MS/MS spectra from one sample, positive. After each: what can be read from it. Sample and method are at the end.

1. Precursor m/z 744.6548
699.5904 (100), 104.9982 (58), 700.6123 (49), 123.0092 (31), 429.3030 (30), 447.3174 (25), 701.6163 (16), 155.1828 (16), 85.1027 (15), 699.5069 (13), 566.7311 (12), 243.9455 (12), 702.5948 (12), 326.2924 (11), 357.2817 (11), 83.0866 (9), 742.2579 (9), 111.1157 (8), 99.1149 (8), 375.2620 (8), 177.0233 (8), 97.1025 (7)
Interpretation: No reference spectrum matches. No formula scored well. Precursor loses C2H7N to 699.5904. RT 581 s.

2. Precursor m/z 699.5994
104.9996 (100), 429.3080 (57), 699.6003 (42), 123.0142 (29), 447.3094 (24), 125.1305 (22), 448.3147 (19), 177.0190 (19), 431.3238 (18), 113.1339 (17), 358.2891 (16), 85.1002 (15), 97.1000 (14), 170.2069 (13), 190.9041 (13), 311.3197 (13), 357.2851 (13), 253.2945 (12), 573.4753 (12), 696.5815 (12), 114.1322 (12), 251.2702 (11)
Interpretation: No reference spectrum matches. No formula scored well. RT 580 s.

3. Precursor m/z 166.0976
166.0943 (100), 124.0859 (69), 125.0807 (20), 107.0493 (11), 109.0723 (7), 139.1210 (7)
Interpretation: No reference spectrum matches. Formula candidates: C8H12N3O+, score 0.18. Precursor loses C2H2O to 124.0859. RT 589 s.

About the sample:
MS platform: maXis 4G
This injection: run type: blank
Title: AMG Bloom Attack
Accession: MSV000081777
